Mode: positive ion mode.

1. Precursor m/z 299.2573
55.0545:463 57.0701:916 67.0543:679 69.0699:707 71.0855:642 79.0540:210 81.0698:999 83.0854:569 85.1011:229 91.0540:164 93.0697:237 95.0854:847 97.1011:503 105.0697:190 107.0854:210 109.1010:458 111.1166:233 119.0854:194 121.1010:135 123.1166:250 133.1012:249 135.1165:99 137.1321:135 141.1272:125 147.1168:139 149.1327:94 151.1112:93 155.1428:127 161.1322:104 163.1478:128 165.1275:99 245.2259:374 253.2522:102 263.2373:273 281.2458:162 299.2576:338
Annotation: Likely formula C18H34O3 ([M+H]+, ion C18H35O3+). Eluted at 188 s.
Chance of each structure for C18H34O3 [M+H]+: 9-Oxooctadecanoic acid, CCCCCCCCCC(=O)CCCCCCCC(=O)O: 30% | 10-Oxooctadecanoic acid, CCCCCCCCC(=O)CCCCCCCCC(=O)O: 5% | FA 18:1+1O, CCCCCCCCC1OC1CCCCCCCC(=O)O: 4% | other: 61%
Peak formulas, by exact mass: m/z 299.2576 precursor | m/z 263.2373 C18H31O+ | m/z 253.2522 C17H33O+ | m/z 245.2259 C18H29+ | m/z 163.1478 C12H19+ | m/z 161.1322 C12H17+ | m/z 155.1428 C10H19O+ | m/z 151.1112 C10H15O+ | m/z 149.1327 C11H17+ | m/z 147.1168 C11H15+ | m/z 141.1272 C9H17O+ | m/z 137.1321 C10H17+ | m/z 135.1165 C10H15+ | m/z 133.1012 C10H13+ | m/z 123.1166 C9H15+ | m/z 121.1010 C9H13+ | m/z 119.0854 C9H11+ | m/z 111.1166 C8H15+ | m/z 109.1010 C8H13+ | m/z 107.0854 C8H11+ | m/z 105.0697 C8H9+ | m/z 97.1011 C7H13+ | m/z 95.0854 C7H11+ | m/z 93.0697 C7H9+ | m/z 91.0540 C7H7+ | m/z 85.1011 C6H13+ | m/z 83.0854 C6H11+ | m/z 81.0698 C6H9+ | m/z 79.0540 C6H7+ | m/z 71.0855 C5H11+ | m/z 69.0699 C5H9+ | m/z 67.0543 C5H7+ | m/z 57.0701 C4H9+ | m/z 55.0545 C4H7+

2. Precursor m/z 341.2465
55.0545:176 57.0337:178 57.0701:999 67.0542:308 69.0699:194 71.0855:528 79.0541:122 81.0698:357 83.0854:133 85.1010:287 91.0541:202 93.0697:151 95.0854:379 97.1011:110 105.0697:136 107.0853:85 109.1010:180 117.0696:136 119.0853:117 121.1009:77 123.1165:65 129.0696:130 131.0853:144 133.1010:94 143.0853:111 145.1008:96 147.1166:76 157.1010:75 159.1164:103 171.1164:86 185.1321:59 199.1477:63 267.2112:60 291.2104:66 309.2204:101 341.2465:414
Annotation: Tentative composition C23H33O2+. Eluted at 190 s.
Peak formulas, by exact mass: m/z 341.2465 precursor | m/z 309.2204 C22H29O+ | m/z 291.2104 C22H27+ | m/z 267.2112 C20H27+ | m/z 199.1477 C15H19+ | m/z 185.1321 C14H17+ | m/z 171.1164 C13H15+ | m/z 159.1164 C12H15+ | m/z 157.1010 C12H13+ | m/z 147.1166 C11H15+ | m/z 145.1008 C11H13+ | m/z 143.0853 C11H11+ | m/z 133.1010 C10H13+ | m/z 131.0853 C10H11+ | m/z 129.0696 C10H9+ | m/z 123.1165 C9H15+ | m/z 121.1009 C9H13+ | m/z 119.0853 C9H11+ | m/z 117.0696 C9H9+ | m/z 109.1010 C8H13+ | m/z 107.0853 C8H11+ | m/z 105.0697 C8H9+ | m/z 97.1011 C7H13+ | m/z 95.0854 C7H11+ | m/z 93.0697 C7H9+ | m/z 91.0541 C7H7+ | m/z 85.1010 C6H13+ | m/z 83.0854 C6H11+ | m/z 81.0698 C6H9+ | m/z 79.0541 C6H7+ | m/z 71.0855 C5H11+ | m/z 69.0699 C5H9+ | m/z 67.0542 C5H7+ | m/z 57.0701 C4H9+ | m/z 57.0337 C3H5O+ | m/z 55.0545 C4H7+

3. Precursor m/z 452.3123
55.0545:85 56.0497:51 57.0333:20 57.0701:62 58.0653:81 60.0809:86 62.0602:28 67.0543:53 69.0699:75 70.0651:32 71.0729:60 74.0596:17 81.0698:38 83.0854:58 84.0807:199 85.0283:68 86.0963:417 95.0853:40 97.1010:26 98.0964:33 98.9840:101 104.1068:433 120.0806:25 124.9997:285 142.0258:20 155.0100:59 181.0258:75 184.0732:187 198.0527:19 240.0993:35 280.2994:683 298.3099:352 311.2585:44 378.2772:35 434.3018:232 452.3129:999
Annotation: Tentative composition C22H47NO6P+. Likely class: Glycerophospholipids. Eluted at 195 s.
Peak formulas, by exact mass: m/z 452.3129 precursor | m/z 434.3018 C22H45NO5P+ | m/z 378.2772 C19H41NO4P+ | m/z 311.2585 C19H35O3+ | m/z 298.3099 C19H40NO+ | m/z 280.2994 C19H38N+ | m/z 240.0993 C8H19NO5P+ | m/z 184.0732 C5H15NO4P+ | m/z 181.0258 C5H10O5P+ | m/z 155.0100 C3H8O5P+ | m/z 124.9997 C2H6O4P+ | m/z 104.1068 C5H14NO+ | m/z 98.9840 H4O4P+ | m/z 98.0964 C6H12N+ | m/z 95.0853 C7H11+ | m/z 86.0963 C5H12N+ | m/z 85.0283 C4H5O2+ | m/z 84.0807 C5H10N+ | m/z 83.0854 C6H11+ | m/z 81.0698 C6H9+ | m/z 70.0651 C4H8N+ | m/z 69.0699 C5H9+ | m/z 67.0543 C5H7+ | m/z 62.0602 C2H8NO+ | m/z 60.0809 C3H10N+ | m/z 58.0653 C3H8N+ | m/z 57.0701 C4H9+ | m/z 56.0497 C3H6N+ | m/z 55.0545 C4H7+

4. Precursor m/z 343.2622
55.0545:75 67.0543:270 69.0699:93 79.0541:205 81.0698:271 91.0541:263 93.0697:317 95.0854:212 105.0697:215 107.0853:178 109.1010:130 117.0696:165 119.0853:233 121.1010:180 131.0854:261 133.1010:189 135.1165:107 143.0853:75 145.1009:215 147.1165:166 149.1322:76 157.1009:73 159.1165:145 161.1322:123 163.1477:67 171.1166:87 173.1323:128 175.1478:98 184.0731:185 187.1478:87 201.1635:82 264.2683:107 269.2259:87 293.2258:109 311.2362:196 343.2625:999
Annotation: Losses from the precursor: CH4O to 311.2362. Fragments with one fitting formula: 173.1323 C13H17+, 171.1166 C13H15+, 163.1477 C12H19+, 161.1322 C12H17+, 159.1165 C12H15+, 157.1009 C12H13+, 149.1322 C11H17+, 147.1165 C11H15+, 145.1009 C11H13+, 143.0853 C11H11+, 135.1165 C10H15+, 133.1010 C10H13+, 131.0854 C10H11+, 121.1010 C9H13+, 119.0853 C9H11+, 117.0696 C9H9+, 109.1010 C8H13+, 107.0853 C8H11+, 105.0697 C8H9+, 95.0854 C7H11+, 93.0697 C7H9+, 91.0541 C7H7+, 81.0698 C6H9+, 79.0541 C6H7+, 69.0699 C5H9+, 67.0543 C5H7+, 55.0545 C4H7+. Possible markers: 91.0541 (benzyl or tropylium). Eluted at 205 s.

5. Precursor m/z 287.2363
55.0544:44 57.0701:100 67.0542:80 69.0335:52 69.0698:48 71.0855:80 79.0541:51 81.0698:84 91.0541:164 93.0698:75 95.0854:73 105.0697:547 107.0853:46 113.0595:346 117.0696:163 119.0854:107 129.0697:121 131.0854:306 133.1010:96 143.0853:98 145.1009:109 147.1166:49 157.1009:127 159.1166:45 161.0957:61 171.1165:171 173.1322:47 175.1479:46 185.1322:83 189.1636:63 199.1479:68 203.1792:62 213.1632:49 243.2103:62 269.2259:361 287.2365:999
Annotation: Likely formula C20H32O2 ([M+H-H2O]+, ion C20H31O+). Eluted at 208 s.
Peak formulas, by exact mass: m/z 287.2365 precursor | m/z 269.2259 C20H29+ | m/z 243.2103 C18H27+ | m/z 213.1632 C16H21+ | m/z 203.1792 C15H23+ | m/z 199.1479 C15H19+ | m/z 189.1636 C14H21+ | m/z 185.1322 C14H17+ | m/z 175.1479 C13H19+ | m/z 173.1322 C13H17+ | m/z 171.1165 C13H15+ | m/z 161.0957 C11H13O+ | m/z 159.1166 C12H15+ | m/z 157.1009 C12H13+ | m/z 147.1166 C11H15+ | m/z 145.1009 C11H13+ | m/z 143.0853 C11H11+ | m/z 133.1010 C10H13+ | m/z 131.0854 C10H11+ | m/z 129.0697 C10H9+ | m/z 119.0854 C9H11+ | m/z 117.0696 C9H9+ | m/z 107.0853 C8H11+ | m/z 105.0697 C8H9+ | m/z 95.0854 C7H11+ | m/z 93.0698 C7H9+ | m/z 91.0541 C7H7+ | m/z 81.0698 C6H9+ | m/z 79.0541 C6H7+ | m/z 71.0855 C5H11+ | m/z 69.0698 C5H9+ | m/z 69.0335 C4H5O+ | m/z 67.0542 C5H7+ | m/z 57.0701 C4H9+ | m/z 55.0544 C4H7+

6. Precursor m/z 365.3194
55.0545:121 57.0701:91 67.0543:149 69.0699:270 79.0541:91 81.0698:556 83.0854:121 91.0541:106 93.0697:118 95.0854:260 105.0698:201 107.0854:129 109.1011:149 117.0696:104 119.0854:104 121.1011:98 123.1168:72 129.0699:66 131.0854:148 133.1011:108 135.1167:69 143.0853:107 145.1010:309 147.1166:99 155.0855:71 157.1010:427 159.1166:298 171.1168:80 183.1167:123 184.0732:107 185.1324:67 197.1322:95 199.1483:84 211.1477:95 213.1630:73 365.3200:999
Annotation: Tentative composition C27H41+. Eluted at 213 s.
Chance of each structure for C27H44O2 [M+H-2H2O]+: alfacalcidol, C=C1C(=CC=C2CCCC3(C)C2CCC3C(C)CCCC(C)C)CC(O)CC1O: 8% | Calcidiol, C=C1CCC(O)CC1=CC=C1CCCC2(C)C1CCC2C(C)CCCC(C)(C)O: 3% | other: 89%
Peak formulas, by exact mass: m/z 365.3200 precursor | m/z 213.1630 C16H21+ | m/z 211.1477 C16H19+ | m/z 199.1483 C15H19+ | m/z 197.1322 C15H17+ | m/z 185.1324 C14H17+ | m/z 183.1167 C14H15+ | m/z 171.1168 C13H15+ | m/z 159.1166 C12H15+ | m/z 157.1010 C12H13+ | m/z 155.0855 C12H11+ | m/z 147.1166 C11H15+ | m/z 145.1010 C11H13+ | m/z 143.0853 C11H11+ | m/z 135.1167 C10H15+ | m/z 133.1011 C10H13+ | m/z 131.0854 C10H11+ | m/z 129.0699 C10H9+ | m/z 123.1168 C9H15+ | m/z 121.1011 C9H13+ | m/z 119.0854 C9H11+ | m/z 117.0696 C9H9+ | m/z 109.1011 C8H13+ | m/z 107.0854 C8H11+ | m/z 105.0698 C8H9+ | m/z 95.0854 C7H11+ | m/z 93.0697 C7H9+ | m/z 91.0541 C7H7+ | m/z 83.0854 C6H11+ | m/z 81.0698 C6H9+ | m/z 79.0541 C6H7+ | m/z 69.0699 C5H9+ | m/z 67.0543 C5H7+ | m/z 57.0701 C4H9+ | m/z 55.0545 C4H7+

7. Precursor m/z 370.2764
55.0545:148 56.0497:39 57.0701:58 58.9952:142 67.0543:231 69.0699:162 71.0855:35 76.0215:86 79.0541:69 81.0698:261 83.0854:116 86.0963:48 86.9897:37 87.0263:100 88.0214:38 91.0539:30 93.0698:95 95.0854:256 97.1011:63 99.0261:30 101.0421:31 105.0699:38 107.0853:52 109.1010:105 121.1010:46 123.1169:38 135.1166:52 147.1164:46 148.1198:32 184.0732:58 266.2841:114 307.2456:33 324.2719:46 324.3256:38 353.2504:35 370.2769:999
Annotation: Tentative composition C21H40NO2S+. Eluted at 213 s.
Chance of each structure for C21H39NO2S [M+H]+: CCCCCCCCC=CCCCCCCCC1NC(C(=O)O)CS1 (in silico): 16% | other: 84%
Peak formulas, by exact mass: m/z 370.2769 precursor | m/z 353.2504 C21H37O2S+ | m/z 324.2719 C20H38NS+ | m/z 307.2456 C20H35S+ | m/z 266.2841 C18H36N+ | m/z 147.1164 C11H15+ | m/z 135.1166 C10H15+ | m/z 123.1169 C9H15+ | m/z 121.1010 C9H13+ | m/z 109.1010 C8H13+ | m/z 107.0853 C8H11+ | m/z 105.0699 C8H9+ | m/z 101.0421 C5H9S+ | m/z 99.0261 C5H7S+ | m/z 97.1011 C7H13+ | m/z 95.0854 C7H11+ | m/z 93.0698 C7H9+ | m/z 91.0539 C7H7+ | m/z 88.0214 C3H6NS+ | m/z 87.0263 C4H7S+ | m/z 86.9897 C3H3OS+ | m/z 86.0963 C5H12N+ | m/z 83.0854 C6H11+ | m/z 81.0698 C6H9+ | m/z 79.0541 C6H7+ | m/z 76.0215 C2H6NS+ | m/z 71.0855 C5H11+ | m/z 69.0699 C5H9+ | m/z 67.0543 C5H7+ | m/z 58.9952 C2H3S+ | m/z 57.0701 C4H9+ | m/z 56.0497 C3H6N+ | m/z 55.0545 C4H7+

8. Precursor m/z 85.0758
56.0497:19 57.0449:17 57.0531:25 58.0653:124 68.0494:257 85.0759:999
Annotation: Ion formula C4H9N2+; adduct and structure open. A better scan would help confirm this. Eluted at 216 s.
Peak formulas, by exact mass: m/z 85.0759 precursor | m/z 68.0494 C4H6N+ | m/z 58.0653 C3H8N+ | m/z 57.0449 C2H5N2+ | m/z 56.0497 C3H6N+

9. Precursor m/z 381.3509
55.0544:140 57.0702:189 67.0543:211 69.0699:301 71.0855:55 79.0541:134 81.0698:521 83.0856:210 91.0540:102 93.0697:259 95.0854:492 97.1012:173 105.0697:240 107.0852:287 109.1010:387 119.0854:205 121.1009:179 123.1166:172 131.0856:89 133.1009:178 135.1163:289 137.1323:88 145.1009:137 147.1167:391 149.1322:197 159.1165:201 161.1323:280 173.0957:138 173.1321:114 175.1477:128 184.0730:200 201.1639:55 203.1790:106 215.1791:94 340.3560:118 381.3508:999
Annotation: Formula candidates: C28H45+, score 0.88. If C28H45+: peaks explained: 215.1791 C16H23+, 203.1790 C15H23+, 201.1639 C15H21+, 175.1477 C13H19+, 173.1321 C13H17+, 161.1323 C12H17+, 159.1165 C12H15+, 149.1322 C11H17+, 147.1167 C11H15+, 145.1009 C11H13+, 137.1323 C10H17+, 135.1163 C10H15+, 133.1009 C10H13+, 131.0856 C10H11+, 123.1166 C9H15+, 121.1009 C9H13+, 119.0854 C9H11+, 109.1010 C8H13+, 107.0852 C8H11+, 105.0697 C8H9+, 97.1012 C7H13+, 95.0854 C7H11+, 93.0697 C7H9+, 91.0540 C7H7+, 83.0856 C6H11+, 81.0698 C6H9+, 79.0541 C6H7+, 71.0855 C5H11+, 69.0699 C5H9+, 67.0543 C5H7+, 57.0702 C4H9+, 55.0544 C4H7+. Eluted at 227 s.

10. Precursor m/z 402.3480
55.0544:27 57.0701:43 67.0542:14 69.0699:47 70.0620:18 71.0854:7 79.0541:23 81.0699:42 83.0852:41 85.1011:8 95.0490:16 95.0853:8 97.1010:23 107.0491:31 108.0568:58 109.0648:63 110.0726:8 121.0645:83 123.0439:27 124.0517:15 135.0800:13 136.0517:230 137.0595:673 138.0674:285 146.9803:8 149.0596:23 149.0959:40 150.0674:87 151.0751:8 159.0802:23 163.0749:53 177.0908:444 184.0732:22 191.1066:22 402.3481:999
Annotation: Fragments with one fitting formula: 149.0959 C10H13O+, 137.0595 C8H9O2+, 121.0645 C8H9O+, 109.0648 C7H9O+, 83.0852 C6H11+, 81.0699 C6H9+, 69.0699 C5H9+, 57.0701 C4H9+. Eluted at 228 s.

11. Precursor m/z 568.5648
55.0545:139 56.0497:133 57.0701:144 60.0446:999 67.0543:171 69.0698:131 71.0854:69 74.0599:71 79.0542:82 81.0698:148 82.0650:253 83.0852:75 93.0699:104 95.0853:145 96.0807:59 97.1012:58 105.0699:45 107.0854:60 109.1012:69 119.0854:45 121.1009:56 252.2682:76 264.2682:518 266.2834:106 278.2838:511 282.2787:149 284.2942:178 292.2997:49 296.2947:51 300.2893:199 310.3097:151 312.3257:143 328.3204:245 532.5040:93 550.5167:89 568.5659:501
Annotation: Tentative composition C36H74NO3+. Eluted at 234 s.
Peak formulas, by exact mass: m/z 568.5659 precursor | m/z 328.3204 C20H42NO2+ | m/z 312.3257 C20H42NO+ | m/z 310.3097 C20H40NO+ | m/z 300.2893 C18H38NO2+ | m/z 296.2947 C19H38NO+ | m/z 292.2997 C20H38N+ | m/z 284.2942 C18H38NO+ | m/z 282.2787 C18H36NO+ | m/z 278.2838 C19H36N+ | m/z 266.2834 C18H36N+ | m/z 264.2682 C18H34N+ | m/z 252.2682 C17H34N+ | m/z 121.1009 C9H13+ | m/z 119.0854 C9H11+ | m/z 109.1012 C8H13+ | m/z 107.0854 C8H11+ | m/z 105.0699 C8H9+ | m/z 97.1012 C7H13+ | m/z 96.0807 C6H10N+ | m/z 95.0853 C7H11+ | m/z 93.0699 C7H9+ | m/z 83.0852 C6H11+ | m/z 82.0650 C5H8N+ | m/z 81.0698 C6H9+ | m/z 79.0542 C6H7+ | m/z 74.0599 C3H8NO+ | m/z 71.0854 C5H11+ | m/z 69.0698 C5H9+ | m/z 67.0543 C5H7+ | m/z 60.0446 C2H6NO+ | m/z 57.0701 C4H9+ | m/z 56.0497 C3H6N+ | m/z 55.0545 C4H7+

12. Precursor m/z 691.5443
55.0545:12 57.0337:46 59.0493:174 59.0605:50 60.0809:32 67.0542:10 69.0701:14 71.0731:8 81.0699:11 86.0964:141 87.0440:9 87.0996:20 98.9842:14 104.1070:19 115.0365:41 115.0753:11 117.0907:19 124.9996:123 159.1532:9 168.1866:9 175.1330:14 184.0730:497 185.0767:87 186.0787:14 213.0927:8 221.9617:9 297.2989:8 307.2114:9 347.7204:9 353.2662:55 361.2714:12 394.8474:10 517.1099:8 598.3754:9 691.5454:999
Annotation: Fragments with one fitting formula: 86.0964 C5H12N+, 60.0809 C3H10N+, 59.0605 C2H7N2+, 59.0493 C3H7O+, 57.0337 C3H5O+. Eluted at 237 s.

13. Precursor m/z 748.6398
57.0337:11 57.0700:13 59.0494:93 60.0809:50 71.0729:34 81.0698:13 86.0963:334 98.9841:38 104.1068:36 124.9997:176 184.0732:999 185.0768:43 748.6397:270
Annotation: Fragments with one fitting formula: 86.0963 C5H12N+, 59.0494 C3H7O+. Eluted at 263 s.

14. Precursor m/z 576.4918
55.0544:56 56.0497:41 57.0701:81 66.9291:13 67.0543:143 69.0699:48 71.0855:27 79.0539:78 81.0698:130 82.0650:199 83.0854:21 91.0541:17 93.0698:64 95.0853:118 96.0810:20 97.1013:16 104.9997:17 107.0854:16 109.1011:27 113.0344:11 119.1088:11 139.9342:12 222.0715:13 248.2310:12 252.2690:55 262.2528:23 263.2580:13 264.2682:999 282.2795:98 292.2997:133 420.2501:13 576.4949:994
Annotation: Fragments with one fitting formula: 95.0853 C7H11+, 93.0698 C7H9+, 82.0650 C5H8N+, 81.0698 C6H9+, 79.0539 C6H7+, 67.0543 C5H7+, 57.0701 C4H9+, 55.0544 C4H7+. Eluted at 273 s.

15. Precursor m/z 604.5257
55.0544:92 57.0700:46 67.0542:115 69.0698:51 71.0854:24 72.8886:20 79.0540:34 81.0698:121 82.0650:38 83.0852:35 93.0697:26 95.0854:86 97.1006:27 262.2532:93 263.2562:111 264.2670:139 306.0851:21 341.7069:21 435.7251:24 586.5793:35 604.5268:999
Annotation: Ion formula C36H71NNaO4+; adduct and structure open. This ion alone may not settle the call. Eluted at 275 s.
Peak formulas, by exact mass: m/z 604.5268 precursor | m/z 262.2532 C18H32N+ | m/z 97.1006 C7H13+ | m/z 95.0854 C7H11+ | m/z 93.0697 C7H9+ | m/z 83.0852 C6H11+ | m/z 82.0650 C5H8N+ | m/z 81.0698 C6H9+ | m/z 79.0540 C6H7+ | m/z 71.0854 C5H11+ | m/z 69.0698 C5H9+ | m/z 67.0542 C5H7+ | m/z 57.0700 C4H9+ | m/z 55.0544 C4H7+

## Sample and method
Sample origin: Mus musculus
Instrument: Q Exactive
Study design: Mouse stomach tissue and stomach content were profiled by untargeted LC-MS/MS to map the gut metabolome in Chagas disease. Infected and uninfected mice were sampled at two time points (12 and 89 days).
Sample metadata: material: stomach tissue; method: C8 reverse phase, positive ESI, Q Exactive Plus, ddMS2; health: Chagas disease (infected); stomach position: middle; time: 89 days
Data set: Mice GIMap Stomach Positive
Repository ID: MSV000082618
